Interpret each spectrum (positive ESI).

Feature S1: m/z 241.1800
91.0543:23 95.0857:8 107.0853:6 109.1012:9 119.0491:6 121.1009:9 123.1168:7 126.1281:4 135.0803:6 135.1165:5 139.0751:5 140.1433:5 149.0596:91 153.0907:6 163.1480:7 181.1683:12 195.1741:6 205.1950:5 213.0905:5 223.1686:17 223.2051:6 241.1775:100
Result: Ion formula C14H25O3+; adduct and structure open. Retention 10.0 min.

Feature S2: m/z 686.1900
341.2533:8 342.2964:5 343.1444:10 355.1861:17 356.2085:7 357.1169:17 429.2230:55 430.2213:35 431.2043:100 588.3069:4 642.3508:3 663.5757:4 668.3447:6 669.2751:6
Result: Ranked ion formulas (unconfirmed): C27H37NNaO18+ (score 0.14, explains 72%). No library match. Retention 0.8 min.

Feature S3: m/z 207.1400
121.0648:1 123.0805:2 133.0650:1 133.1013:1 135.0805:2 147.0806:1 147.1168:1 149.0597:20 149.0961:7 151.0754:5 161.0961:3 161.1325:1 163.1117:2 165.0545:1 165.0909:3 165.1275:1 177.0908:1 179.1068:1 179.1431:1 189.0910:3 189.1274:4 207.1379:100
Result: Ion C13H19O2+, likely [M+H]+ of C13H18O2; structure open. Estimated probability 0.75. Retention 5.9 min.
Peaks:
  m/z 121.0648 C8H9O+ (C5H10O lost)
  m/z 123.0805 C8H11O+ (C5H8O lost)
  m/z 133.0650 C9H9O+ (C4H10O lost)
  m/z 133.1013 C10H13+ (C3H6O2 lost)
  m/z 135.0805 C9H11O+ (C4H8O lost)
  m/z 147.0806 C10H11O+ (C3H8O lost)
  m/z 147.1168 C11H15+ (C2H4O2 lost)
  m/z 149.0597 C9H9O2+ (C4H10 lost)
  m/z 149.0961 C10H13O+ (C3H6O lost)
  m/z 151.0754 C9H11O2+ (C4H8 lost)
  m/z 161.0961 C11H13O+ (C2H6O lost)
  m/z 161.1325 C12H17+ (CH2O2 lost)
  m/z 163.1117 C11H15O+ (C2H4O lost)
  m/z 165.0909 C10H13O2+ (C3H6 lost)
  m/z 165.1275 C11H17O+ (C2H2O lost)
  m/z 177.0908 C11H13O2+ (C2H6 lost)
  m/z 179.1068 C11H15O2+ (C2H4 lost)
  m/z 189.1274 C13H17O+ (H2O lost)
  m/z 207.1379 C13H19O2+ precursor

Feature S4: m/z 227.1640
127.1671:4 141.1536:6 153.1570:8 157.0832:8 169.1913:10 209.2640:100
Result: Ion formula C13H23O3+; adduct and structure open. A better scan would help confirm this. Some main peaks are unassigned, so the spectrum may be mixed. Retention 7.3 min.

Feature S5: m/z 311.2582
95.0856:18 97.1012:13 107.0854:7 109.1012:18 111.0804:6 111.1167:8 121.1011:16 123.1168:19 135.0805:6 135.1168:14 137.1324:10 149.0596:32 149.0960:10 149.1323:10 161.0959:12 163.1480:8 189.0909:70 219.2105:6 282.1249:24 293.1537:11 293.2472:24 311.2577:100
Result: Ion formula C19H35O3+; adduct and structure open. Estimated probability 0.90. Retention 13.1 min.
Peaks:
  m/z 95.0856 C7H11+
  m/z 97.1012 C7H13+
  m/z 107.0854 C8H11+
  m/z 109.1012 C8H13+
  m/z 111.0804 C7H11O+
  m/z 111.1167 C8H15+
  m/z 121.1011 C9H13+
  m/z 123.1168 C9H15+
  m/z 135.0805 C9H11O+
  m/z 135.1168 C10H15+
  m/z 137.1324 C10H17+
  m/z 149.0960 C10H13O+
  m/z 149.1323 C11H17+
  m/z 161.0959 C11H13O+
  m/z 163.1480 C12H19+
  m/z 219.2105 C16H27+ (C3H8O3 lost)
  m/z 293.2472 C19H33O2+ (H2O lost)
  m/z 311.2577 C19H35O3+ precursor

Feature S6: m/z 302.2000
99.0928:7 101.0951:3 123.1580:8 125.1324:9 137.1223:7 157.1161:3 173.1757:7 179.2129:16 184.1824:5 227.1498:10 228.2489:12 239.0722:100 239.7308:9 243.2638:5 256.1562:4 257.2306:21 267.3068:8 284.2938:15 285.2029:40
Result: Small ions: 173.1757 C8H21N4+, 125.1324 C9H17+. No confident formula. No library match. Retention 4.3 min.

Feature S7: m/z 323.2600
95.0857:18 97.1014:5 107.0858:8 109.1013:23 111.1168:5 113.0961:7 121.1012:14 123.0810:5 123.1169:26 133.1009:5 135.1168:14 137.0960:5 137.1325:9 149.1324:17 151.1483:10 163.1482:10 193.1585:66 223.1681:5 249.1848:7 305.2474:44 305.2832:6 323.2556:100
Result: Best ion formula, uncertain: C20H35O3+. Estimated probability 0.77. Retention 16.6 min.
Peaks:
  m/z 95.0857 C7H11+
  m/z 97.1014 C7H13+
  m/z 107.0858 C8H11+
  m/z 109.1013 C8H13+
  m/z 111.1168 C8H15+
  m/z 113.0961 C7H13O+
  m/z 121.1012 C9H13+
  m/z 123.0810 C8H11O+
  m/z 123.1169 C9H15+
  m/z 133.1009 C10H13+
  m/z 135.1168 C10H15+
  m/z 137.0960 C9H13O+
  m/z 137.1325 C10H17+
  m/z 149.1324 C11H17+
  m/z 151.1483 C11H19+
  m/z 163.1482 C12H19+
  m/z 193.1585 C13H21O+
  m/z 223.1681 C14H23O2+
  m/z 249.1848 C16H25O2+ (C4H10O lost)
  m/z 305.2474 C20H33O2+ (H2O lost)
  m/z 323.2556 C20H35O3+ precursor

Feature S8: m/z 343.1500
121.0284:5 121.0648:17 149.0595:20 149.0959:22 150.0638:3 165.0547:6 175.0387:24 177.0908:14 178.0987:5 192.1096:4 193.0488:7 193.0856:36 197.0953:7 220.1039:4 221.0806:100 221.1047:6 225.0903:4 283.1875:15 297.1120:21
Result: Ranked ion formulas (unconfirmed): C15H23N2O7+ (score 0.09, explains 82%). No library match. Retention 11.5 min.

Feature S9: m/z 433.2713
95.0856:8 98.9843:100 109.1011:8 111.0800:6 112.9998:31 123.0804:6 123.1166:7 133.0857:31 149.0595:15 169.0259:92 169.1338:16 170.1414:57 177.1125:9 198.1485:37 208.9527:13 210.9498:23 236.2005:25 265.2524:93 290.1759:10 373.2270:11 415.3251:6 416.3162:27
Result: Small ions: 169.1338 C9H17N2O+, 123.1166 C9H15+, 109.1011 C8H13+, 95.0856 C7H11+. No confident formula. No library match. Retention 17.4 min.

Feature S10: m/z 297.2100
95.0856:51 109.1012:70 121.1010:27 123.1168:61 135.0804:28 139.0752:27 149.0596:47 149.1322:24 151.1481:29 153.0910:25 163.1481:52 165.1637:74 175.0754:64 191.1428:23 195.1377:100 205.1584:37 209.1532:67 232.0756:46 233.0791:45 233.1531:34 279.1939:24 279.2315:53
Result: Small ions: 165.1637 C12H21+, 163.1481 C12H19+, 151.1481 C11H19+, 149.1322 C11H17+, 123.1168 C9H15+, 121.1010 C9H13+, 109.1012 C8H13+, 95.0856 C7H11+. No confident formula. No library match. Retention 12.6 min.

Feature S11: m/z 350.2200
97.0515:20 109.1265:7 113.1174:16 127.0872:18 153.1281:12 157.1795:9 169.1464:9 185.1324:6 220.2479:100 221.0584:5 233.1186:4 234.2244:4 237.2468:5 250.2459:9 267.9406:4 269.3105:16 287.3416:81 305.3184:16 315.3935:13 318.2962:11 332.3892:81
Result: Small ions: 153.1281 C10H17O+, 127.0872 C6H11N2O+. No confident formula. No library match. Retention 5.0 min.

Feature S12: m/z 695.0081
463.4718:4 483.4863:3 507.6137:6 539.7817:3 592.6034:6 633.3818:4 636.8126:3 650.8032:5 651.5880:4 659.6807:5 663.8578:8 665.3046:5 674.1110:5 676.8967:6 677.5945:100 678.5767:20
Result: Likely inorganic or metal-containing ion. Estimated probability 0.65. Retention 3.3 min.

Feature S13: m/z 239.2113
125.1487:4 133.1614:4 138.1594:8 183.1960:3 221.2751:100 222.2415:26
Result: Ion formula C14H27N2O+; adduct and structure open. A better scan would help confirm this. Some main peaks are unassigned, so the spectrum may be mixed. Retention 12.4 min.

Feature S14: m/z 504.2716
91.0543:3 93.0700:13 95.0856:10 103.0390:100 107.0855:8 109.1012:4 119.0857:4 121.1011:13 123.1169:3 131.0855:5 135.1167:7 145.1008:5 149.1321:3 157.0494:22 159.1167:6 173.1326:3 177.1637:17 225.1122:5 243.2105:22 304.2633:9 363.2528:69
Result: Best ion formula, uncertain: C24H43NO8P+. Class: Glycerophospholipids. Estimated probability 0.81. Retention 16.4 min.
Peaks:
  m/z 93.0700 C7H9+
  m/z 95.0856 C7H11+
  m/z 103.0390 C4H7O3+
  m/z 107.0855 C8H11+
  m/z 109.1012 C8H13+
  m/z 121.1011 C9H13+
  m/z 131.0855 C10H11+
  m/z 135.1167 C10H15+
  m/z 145.1008 C11H13+
  m/z 157.0494 C7H9O4+
  m/z 159.1167 C12H15+
  m/z 177.1637 C13H21+
  m/z 225.1122 C12H17O4+
  m/z 243.2105 C18H27+
  m/z 304.2633 C20H34NO+
  m/z 363.2528 C22H35O4+

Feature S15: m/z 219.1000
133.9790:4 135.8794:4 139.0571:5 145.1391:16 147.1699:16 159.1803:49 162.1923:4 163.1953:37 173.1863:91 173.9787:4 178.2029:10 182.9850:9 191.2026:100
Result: Ion formula C13H15O3+; adduct and structure open. A better scan would help confirm this. Some main peaks are unassigned, so the spectrum may be mixed. Retention 6.5 min.

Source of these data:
Species: Homo sapiens
Mass spectrometer: LTQ Orbitrap Velos
Study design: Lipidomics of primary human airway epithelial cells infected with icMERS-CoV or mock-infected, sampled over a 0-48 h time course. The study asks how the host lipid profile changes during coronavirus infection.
Sample metadata: method: lipidomics LC-MS/MS positive mode, HSS T3 column, LTQ Orbitrap Velos; time: 0 h; treatment: mock infection; material: primary human airway epithelial cells
Dataset: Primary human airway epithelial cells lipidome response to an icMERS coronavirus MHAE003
